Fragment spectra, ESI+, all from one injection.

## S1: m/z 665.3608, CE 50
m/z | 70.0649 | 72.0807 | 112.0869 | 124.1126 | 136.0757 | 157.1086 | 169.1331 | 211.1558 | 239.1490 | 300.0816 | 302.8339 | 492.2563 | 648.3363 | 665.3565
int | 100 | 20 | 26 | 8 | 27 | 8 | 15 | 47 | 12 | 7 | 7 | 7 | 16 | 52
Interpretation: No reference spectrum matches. Formula candidates: C30H49N8O9+ 0.24. Fragments with one fitting formula: 169.1331 C9H17N2O+, 157.1086 C6H13N4O+, 136.0757 C8H10NO+, 112.0869 C5H10N3+, 72.0807 C4H10N+, 70.0649 C4H8N+. It comes off at 11.3 min.

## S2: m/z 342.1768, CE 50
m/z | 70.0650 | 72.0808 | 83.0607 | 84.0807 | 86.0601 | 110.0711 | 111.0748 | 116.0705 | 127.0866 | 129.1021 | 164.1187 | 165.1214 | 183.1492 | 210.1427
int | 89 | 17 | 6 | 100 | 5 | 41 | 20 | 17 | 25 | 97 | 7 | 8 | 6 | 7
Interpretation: Likely formula C14H23N5O5 ([M+H]+, ion C14H24N5O5+). Likely class: Polypeptides. This scan alone may not settle the call. It comes off at 11.3 min.
Structure candidates for C14H23N5O5 [M+H]+, most likely first: CC(C)C(NC(=O)C(N)Cc1cnc[nH]1)C(=O)NC(CO)C(=O)O: 43%; not listed: 57%
Peak assignments: 183.1492 C10H19N2O+ loss of C4H5N3O4; 164.1187 C9H14N3+ loss of C5H10N2O5; 129.1021 C6H13N2O+; 127.0866 C6H11N2O+; 116.0705 C5H10NO2+; 110.0711 C5H8N3+; 86.0601 C4H8NO+; 84.0807 C5H10N+; 83.0607 C4H7N2+; 72.0808 C4H10N+; 70.0650 C4H8N+

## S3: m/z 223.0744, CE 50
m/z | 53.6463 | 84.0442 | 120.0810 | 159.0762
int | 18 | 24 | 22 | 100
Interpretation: Likely formula C7H14N2O4S ([M+H]+, ion C7H15N2O4S+). Likely class: Carboxylic acids and derivatives. It comes off at 11.3 min.
Peak assignments: 159.0762 C6H11N2O3+ loss of CH4OS; 84.0442 C4H6NO+ loss of C3H9NO3S

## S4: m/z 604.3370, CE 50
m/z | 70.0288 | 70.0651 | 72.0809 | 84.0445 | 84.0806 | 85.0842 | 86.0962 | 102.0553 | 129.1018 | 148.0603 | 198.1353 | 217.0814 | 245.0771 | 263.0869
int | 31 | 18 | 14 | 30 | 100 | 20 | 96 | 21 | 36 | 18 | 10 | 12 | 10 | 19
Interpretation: Likely formula C26H46N6O10 ([M+H]+, ion C26H47N6O10+). The selected precursor is its M+1 isotope peak. The spectrum may be mixed. It comes off at 11.3 min.

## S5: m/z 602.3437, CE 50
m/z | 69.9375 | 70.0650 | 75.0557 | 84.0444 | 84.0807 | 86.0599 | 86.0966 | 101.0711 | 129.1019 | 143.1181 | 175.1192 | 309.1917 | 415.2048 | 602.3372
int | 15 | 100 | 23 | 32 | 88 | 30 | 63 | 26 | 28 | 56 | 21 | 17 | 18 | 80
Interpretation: Likely formula C24H44N10O8 ([M+H]+, ion C24H45N10O8+). Likely class: Polypeptides. The selected precursor is its M+1 isotope peak. It comes off at 11.3 min.

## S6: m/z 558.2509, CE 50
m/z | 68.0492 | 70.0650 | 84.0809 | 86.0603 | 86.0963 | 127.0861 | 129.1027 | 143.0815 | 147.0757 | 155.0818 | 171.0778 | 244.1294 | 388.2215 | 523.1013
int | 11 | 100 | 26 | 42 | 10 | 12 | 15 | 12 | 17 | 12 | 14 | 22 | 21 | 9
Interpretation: Tentative composition C22H36N7O10+. It comes off at 11.5 min.
Peak assignments: 155.0818 C7H11N2O2+; 147.0757 C5H11N2O3+; 143.0815 C6H11N2O2+; 129.1027 C6H13N2O+; 127.0861 C6H11N2O+; 86.0963 C5H12N+; 86.0603 C4H8NO+; 84.0809 C5H10N+; 70.0650 C4H8N+; 68.0492 C4H6N+

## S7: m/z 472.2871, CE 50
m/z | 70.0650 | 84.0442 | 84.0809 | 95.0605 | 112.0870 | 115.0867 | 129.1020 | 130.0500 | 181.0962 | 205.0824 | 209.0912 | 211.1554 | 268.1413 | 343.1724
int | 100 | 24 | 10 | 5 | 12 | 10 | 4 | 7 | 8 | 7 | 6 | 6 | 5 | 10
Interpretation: Likely formula C20H37N7O6 ([M+H]+, ion C20H38N7O6+). This scan alone may not settle the call. The spectrum may be mixed. It comes off at 11.5 min.
Structure candidates for C20H37N7O6 [M+H]+, most likely first: CC(C)C(NC(=O)C(N)CCCNC(=N)N)C(=O)N1CCCC1C(=O)NC(C(=O)O)C(C)O (in silico): 11%; not listed: 89%
Peak assignments: 343.1724 C13H23N6O5+ loss of C7H15NO; 211.1554 C10H19N4O+; 209.0912 C10H13N2O3+; 181.0962 C9H13N2O2+; 130.0500 C5H8NO3+; 129.1020 C6H13N2O+; 115.0867 C5H11N2O+; 112.0870 C5H10N3+; 95.0605 C5H7N2+; 84.0809 C5H10N+; 84.0442 C4H6NO+; 70.0650 C4H8N+

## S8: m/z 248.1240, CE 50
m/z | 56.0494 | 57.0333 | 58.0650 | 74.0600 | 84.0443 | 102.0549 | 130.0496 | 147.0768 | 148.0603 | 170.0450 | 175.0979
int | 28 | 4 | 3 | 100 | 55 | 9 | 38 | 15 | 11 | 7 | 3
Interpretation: Tentatively H-thr-gln-oh, CC(O)C(N)C(=O)NC(CCC(N)=O)C(=O)O or a related isomer (C9H17N3O5, [M+H]+). Likely class: Carboxylic acids and derivatives. It comes off at 11.6 min.
Structure candidates for C9H17N3O5 [M+H]+, most likely first: H-thr-gln-oh, CC(O)C(N)C(=O)NC(CCC(N)=O)C(=O)O: 62%; not listed: 38%
Peak assignments: 170.0450 C7H8NO4+ loss of C2H10N2O; 148.0603 C5H10NO4+ loss of C4H8N2O; 147.0768 C5H11N2O3+ loss of C4H7NO2; 130.0496 C5H8NO3+ loss of C4H10N2O2; 102.0549 C4H8NO2+ loss of C5H10N2O3; 84.0443 C4H6NO+ loss of C5H12N2O4; 74.0600 C3H8NO+ loss of C6H10N2O4; 57.0333 C3H5O+ loss of C6H13N3O4; 56.0494 C3H6N+ loss of C6H12N2O5

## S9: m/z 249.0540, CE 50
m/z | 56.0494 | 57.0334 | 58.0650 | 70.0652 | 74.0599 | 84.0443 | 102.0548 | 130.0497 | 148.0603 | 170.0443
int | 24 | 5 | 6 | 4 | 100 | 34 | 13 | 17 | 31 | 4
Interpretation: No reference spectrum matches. Formula candidates: C8H13N2O5S+ 0.73. If right, neutral C8H12N2O5S, [M+H]+. Assuming C8H13N2O5S+: assigned ions: 170.0443 C7H8NO4+, 148.0603 C5H10NO4+, 130.0497 C5H8NO3+, 102.0548 C4H8NO2+, 84.0443 C4H6NO+, 74.0599 C3H8NO+, 58.0650 C3H8N+, 57.0334 C3H5O+, 56.0494 C3H6N+. The spectrum may be mixed. It comes off at 11.7 min.

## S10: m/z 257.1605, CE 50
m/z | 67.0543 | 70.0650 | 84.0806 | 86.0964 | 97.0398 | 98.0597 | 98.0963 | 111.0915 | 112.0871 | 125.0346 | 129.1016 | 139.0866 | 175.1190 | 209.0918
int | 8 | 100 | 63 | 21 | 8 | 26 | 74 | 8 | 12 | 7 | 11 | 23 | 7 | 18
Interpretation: Tentative composition C11H21N4O3+. The spectrum may be mixed. It comes off at 11.7 min.
Peak assignments: 175.1190 C6H15N4O2+ loss of C5H6O; 139.0866 C7H11N2O+ loss of C4H10N2O2; 129.1016 C6H13N2O+ loss of C5H8N2O2; 125.0346 C5H5N2O2+ loss of C6H16N2O; 112.0871 C5H10N3+ loss of C6H11NO3; 111.0915 C6H11N2+ loss of C5H10N2O3; 98.0963 C6H12N+ loss of C5H9N3O3; 98.0597 C5H8NO+ loss of C6H13N3O2; 97.0398 C4H5N2O+ loss of C7H16N2O2; 86.0964 C5H12N+ loss of C6H9N3O3; 84.0806 C5H10N+ loss of C6H11N3O3; 70.0650 C4H8N+ loss of C7H13N3O3; 67.0543 C5H7+ loss of C6H14N4O3

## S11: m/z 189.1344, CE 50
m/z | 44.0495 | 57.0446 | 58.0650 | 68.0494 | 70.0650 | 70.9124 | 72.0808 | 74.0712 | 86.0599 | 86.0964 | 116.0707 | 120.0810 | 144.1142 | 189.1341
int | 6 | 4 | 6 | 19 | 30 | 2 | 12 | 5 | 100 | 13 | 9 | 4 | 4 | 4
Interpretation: Likely formula C7H16N4O2 ([M+H]+, ion C7H17N4O2+). Likely class: Carboxylic acids and derivatives. The spectrum may be mixed. It comes off at 11.7 min.
Structure candidates for C7H16N4O2 [M+H]+, most likely first: Targinine, CNC(=N)NCCCC(N)C(=O)O: 25%; N(5)-methyl-arginine, CN(CCCC(N)C(=O)O)C(=N)N: 12%; not listed: 63%
Peak assignments: 189.1341 precursor; 116.0707 C5H10NO2+ loss of C2H7N3; 86.0964 C5H12N+ loss of C2H5N3O2; 86.0599 C4H8NO+ loss of C3H9N3O; 72.0808 C4H10N+ loss of C3H7N3O2; 70.0650 C4H8N+ loss of C3H9N3O2; 68.0494 C4H6N+ loss of C3H11N3O2; 58.0650 C3H8N+ loss of C4H9N3O2; 57.0446 C2H5N2+ loss of C5H12N2O2; 44.0495 C2H6N+ loss of C5H11N3O2

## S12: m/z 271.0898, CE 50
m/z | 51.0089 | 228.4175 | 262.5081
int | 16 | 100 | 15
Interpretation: Tentative composition C9H16N2NaO6+. This scan alone may not settle the call. Much of the strong signal is not assigned to this ion. It comes off at 11.8 min.

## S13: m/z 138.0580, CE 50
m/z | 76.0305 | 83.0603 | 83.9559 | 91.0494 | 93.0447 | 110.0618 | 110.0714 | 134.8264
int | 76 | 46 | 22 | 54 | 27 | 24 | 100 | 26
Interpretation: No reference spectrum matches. Formula: undetermined. It comes off at 11.8 min.

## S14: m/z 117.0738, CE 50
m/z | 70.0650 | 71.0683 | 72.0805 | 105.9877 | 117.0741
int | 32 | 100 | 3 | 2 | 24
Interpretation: Ion formula C5H10NO2+; adduct and structure open. The selected precursor is its M+1 isotope peak. It comes off at 11.9 min.

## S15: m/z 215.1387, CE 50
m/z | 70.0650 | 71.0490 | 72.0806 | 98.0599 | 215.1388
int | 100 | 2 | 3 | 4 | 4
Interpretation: Likely H-Pro-Val-OH, CC(C)C(NC(=O)C1CCCN1)C(=O)O or a close isomer (C10H18N2O3, [M+H]+). Likely class: Carboxylic acids and derivatives. It comes off at 11.9 min.
Structure candidates for C10H18N2O3 [M+H]+, most likely first: H-Pro-Val-OH, CC(C)C(NC(=O)C1CCCN1)C(=O)O: 77%; not listed: 23%
Peak assignments: 215.1388 precursor; 98.0599 C5H8NO+ loss of C5H11NO2; 70.0650 C4H8N+ loss of C6H11NO3

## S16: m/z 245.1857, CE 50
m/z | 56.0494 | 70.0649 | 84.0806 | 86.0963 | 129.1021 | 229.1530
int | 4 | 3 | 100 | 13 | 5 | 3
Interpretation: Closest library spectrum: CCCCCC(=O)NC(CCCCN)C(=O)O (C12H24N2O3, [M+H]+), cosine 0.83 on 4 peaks; too weak to name it. Formula: undetermined. Fragments with one fitting formula: 86.0963 C5H12N+, 84.0806 C5H10N+. It comes off at 12.0 min.

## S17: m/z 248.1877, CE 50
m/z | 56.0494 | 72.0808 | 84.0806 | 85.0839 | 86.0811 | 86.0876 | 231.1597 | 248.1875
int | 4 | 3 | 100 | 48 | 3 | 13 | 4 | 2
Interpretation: Likely formula C11H23N3O3 ([M+H]+, ion C11H24N3O3+). Likely class: Carboxylic acids and derivatives. The selected precursor is its M+2 isotope peak. The spectrum may be mixed. It comes off at 12.0 min.

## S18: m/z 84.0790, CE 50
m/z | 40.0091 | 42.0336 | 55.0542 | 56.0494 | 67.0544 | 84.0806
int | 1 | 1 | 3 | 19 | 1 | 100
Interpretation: Likely formula C5H9N ([M+H]+, ion C5H10N+). The spectrum may be mixed. It comes off at 12.0 min.
Structure candidates for C5H9N [M+H]+, most likely first: Pentanenitrile, CCCCC#N: 11%; 2-ethyl-3-methyl-2H-azirine, CCC1N=C1C: 5%; 2-Methylbutyronitrile, CCC(C)C#N: 5%; not listed: 79%
Peak assignments: 84.0806 precursor; 67.0544 C5H7+ loss of NH3; 56.0494 C3H6N+ loss of C2H4; 55.0542 C4H7+ loss of CH3N; 42.0336 C2H4N+ loss of C3H6

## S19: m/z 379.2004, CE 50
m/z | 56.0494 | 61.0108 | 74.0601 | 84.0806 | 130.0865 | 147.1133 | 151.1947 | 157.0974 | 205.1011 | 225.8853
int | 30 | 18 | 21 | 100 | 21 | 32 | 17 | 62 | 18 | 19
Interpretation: Tentative composition C15H31N4O5S+. It comes off at 12.0 min.
Structure candidates for C15H30N4O5S [M+H]+, most likely first: Thr-Met-Lys, CSCCC(NC(=O)C(N)C(C)O)C(=O)NC(CCCCN)C(=O)O: 11%; Met-Thr-Lys, CSCCC(N)C(=O)NC(C(=O)NC(CCCCN)C(=O)O)C(C)O: 4%; not listed: 85%
Peak assignments: 205.1011 C8H17N2O2S+ loss of C7H14N2O3; 157.0974 C7H13N2O2+; 147.1133 C6H15N2O2+; 130.0865 C6H12NO2+; 84.0806 C5H10N+; 74.0601 C3H8NO+; 61.0108 C2H5S+; 56.0494 C3H6N+

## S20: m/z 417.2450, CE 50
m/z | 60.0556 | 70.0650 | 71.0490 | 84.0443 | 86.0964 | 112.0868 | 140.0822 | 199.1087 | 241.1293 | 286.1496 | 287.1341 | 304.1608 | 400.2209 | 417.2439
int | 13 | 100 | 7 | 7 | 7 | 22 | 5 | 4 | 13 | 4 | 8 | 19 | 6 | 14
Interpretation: Tentatively Arg-Glu-Ile, CCC(C)C(NC(=O)C(CCC(=O)O)NC(=O)C(N)CCCN=C(N)N)C(=O)O or a related isomer (C17H32N6O6, [M+H]+). Likely class: Polypeptides. It comes off at 12.0 min.
Structure candidates for C17H32N6O6 [M+H]+, most likely first: Arg-Glu-Ile, CCC(C)C(NC(=O)C(CCC(=O)O)NC(=O)C(N)CCCN=C(N)N)C(=O)O: 18%; Arg-Glu-Leu, CC(C)CC(NC(=O)C(CCC(=O)O)NC(=O)C(N)CCCN=C(N)N)C(=O)O: 11%; not listed: 71%
Peak assignments: 417.2439 precursor; 304.1608 C11H22N5O5+ loss of C6H11NO; 287.1341 C11H19N4O5+ loss of C6H14N2O; 241.1293 C10H17N4O3+ loss of C7H16N2O3; 140.0822 C6H10N3O+; 112.0868 C5H10N3+; 86.0964 C5H12N+; 84.0443 C4H6NO+; 71.0490 C4H7O+; 70.0650 C4H8N+

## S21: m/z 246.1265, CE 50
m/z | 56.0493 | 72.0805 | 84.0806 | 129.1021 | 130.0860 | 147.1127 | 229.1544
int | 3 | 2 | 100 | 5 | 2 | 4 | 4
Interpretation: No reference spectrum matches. Formula candidates: C10H20N3O2S+ 0.79. If right, neutral C10H19N3O2S, [M+H]+. Assuming C10H20N3O2S+: fragment formulas: 129.1021 C6H13N2O+, 84.0806 C5H10N+. The spectrum may be mixed. It comes off at 12.0 min.

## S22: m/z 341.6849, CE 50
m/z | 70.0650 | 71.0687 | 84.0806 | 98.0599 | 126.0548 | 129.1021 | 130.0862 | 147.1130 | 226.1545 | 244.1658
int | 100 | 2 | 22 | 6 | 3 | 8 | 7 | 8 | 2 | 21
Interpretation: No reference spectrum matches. Formula: undetermined. Fragments with one fitting formula: 130.0862 C6H12NO2+, 129.1021 C6H13N2O+, 98.0599 C5H8NO+, 84.0806 C5H10N+, 70.0650 C4H8N+. The spectrum may be mixed. It comes off at 12.1 min.

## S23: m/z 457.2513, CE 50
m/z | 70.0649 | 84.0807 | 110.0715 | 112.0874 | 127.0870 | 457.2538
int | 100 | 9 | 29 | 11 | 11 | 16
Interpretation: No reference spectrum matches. Formula: undetermined. Fragments with one fitting formula: 110.0715 C5H8N3+, 84.0807 C5H10N+, 70.0649 C4H8N+. It comes off at 12.1 min.

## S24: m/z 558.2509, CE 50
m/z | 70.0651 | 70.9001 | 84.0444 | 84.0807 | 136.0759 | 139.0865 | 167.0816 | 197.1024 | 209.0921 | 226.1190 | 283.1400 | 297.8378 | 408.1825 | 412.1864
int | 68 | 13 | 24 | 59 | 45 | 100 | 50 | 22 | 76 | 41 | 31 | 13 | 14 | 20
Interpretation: Tentative composition C22H36N7O10+. It comes off at 12.2 min.
Peak assignments: 408.1825 C13H26N7O8+ loss of C9H10O2; 283.1400 C12H19N4O4+; 226.1190 C10H16N3O3+; 209.0921 C10H13N2O3+; 167.0816 C8H11N2O2+; 139.0865 C7H11N2O+; 136.0759 C8H10NO+; 84.0807 C5H10N+; 84.0444 C4H6NO+; 70.0651 C4H8N+

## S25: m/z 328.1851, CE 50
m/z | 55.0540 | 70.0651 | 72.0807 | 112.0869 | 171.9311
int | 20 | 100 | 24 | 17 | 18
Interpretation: Likely formula C15H25N3O5 ([M+H]+, ion C15H26N3O5+). This scan alone may not settle the call. It comes off at 12.3 min.
Structure candidates for C15H25N3O5 [M+H]+, most likely first: CC(C)C(NC(=O)C1CCCN1)C(=O)N1CC(O)CC1C(=O)O (in silico): 10%; not listed: 90%
Peak assignments: 112.0869 C5H10N3+; 72.0807 C4H10N+; 70.0651 C4H8N+; 55.0540 C4H7+

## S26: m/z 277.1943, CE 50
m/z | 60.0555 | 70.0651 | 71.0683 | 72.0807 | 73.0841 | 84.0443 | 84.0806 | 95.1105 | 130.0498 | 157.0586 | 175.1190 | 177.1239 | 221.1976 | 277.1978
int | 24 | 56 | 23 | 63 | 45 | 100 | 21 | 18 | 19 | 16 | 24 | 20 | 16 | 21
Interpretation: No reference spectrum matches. Formula candidates: C13H29N2O2S+ 0.10. Fragments with one fitting formula: 84.0806 C5H10N+, 72.0807 C4H10N+, 70.0651 C4H8N+. It comes off at 12.3 min.

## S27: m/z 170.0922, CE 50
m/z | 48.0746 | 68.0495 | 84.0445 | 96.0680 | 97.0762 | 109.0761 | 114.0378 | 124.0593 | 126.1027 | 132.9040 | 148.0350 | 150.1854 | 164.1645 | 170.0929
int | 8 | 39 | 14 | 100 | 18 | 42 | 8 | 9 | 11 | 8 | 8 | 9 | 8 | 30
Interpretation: [M+H]+ of C7H11N3O2; best candidate, uncertain: 3-methylhistidine, Cn1cncc1CC(N)C(=O)O. It comes off at 12.3 min.
Structure candidates for C7H11N3O2 [M+H]+, most likely first: 3-methylhistidine, Cn1cncc1CC(N)C(=O)O: 57%; 1-Methyl-L-histidine, Cn1cnc(CC(N)C(=O)O)c1: 8%; not listed: 35%
Peak assignments: 170.0929 precursor; 126.1027 C6H12N3+ loss of CO2; 109.0761 C6H9N2+ loss of CH3NO2; 97.0762 C5H9N2+ loss of C2H3NO2; 84.0445 C4H6NO+ loss of C3H6N2O; 68.0495 C4H6N+ loss of C3H6N2O2

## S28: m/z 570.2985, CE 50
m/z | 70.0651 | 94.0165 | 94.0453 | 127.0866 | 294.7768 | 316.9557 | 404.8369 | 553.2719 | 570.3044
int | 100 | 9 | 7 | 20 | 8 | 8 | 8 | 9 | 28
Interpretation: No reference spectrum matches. Formula candidates: C31H44N3O5S+ 0.44; C22H44N5O12+ 0.09. Fragments with one fitting formula: 127.0866 C6H11N2O+, 70.0651 C4H8N+. It comes off at 12.4 min.

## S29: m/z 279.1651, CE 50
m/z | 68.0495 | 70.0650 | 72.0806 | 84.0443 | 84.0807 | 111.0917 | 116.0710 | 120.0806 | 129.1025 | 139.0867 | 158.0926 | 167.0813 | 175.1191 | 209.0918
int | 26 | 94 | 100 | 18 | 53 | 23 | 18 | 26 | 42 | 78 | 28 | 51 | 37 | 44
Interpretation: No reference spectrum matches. Formula: undetermined. Fragments with one fitting formula: 158.0926 C6H12N3O2+, 129.1025 C6H13N2O+, 120.0806 C8H10N+, 111.0917 C6H11N2+, 84.0807 C5H10N+, 84.0443 C4H6NO+, 72.0806 C4H10N+, 70.0650 C4H8N+, 68.0495 C4H6N+. It comes off at 12.5 min.

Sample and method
Sample origin: Escherichia coli
Instrument: Thermo Orbitrap Exploris 240
Time: 2 h
Material: culture supernatant
Strain: clinical isolate
Dose: 4x MIC
Sample: treatment: 4MIC CZA - 0MIC TGC; timepoint: 2h
Study: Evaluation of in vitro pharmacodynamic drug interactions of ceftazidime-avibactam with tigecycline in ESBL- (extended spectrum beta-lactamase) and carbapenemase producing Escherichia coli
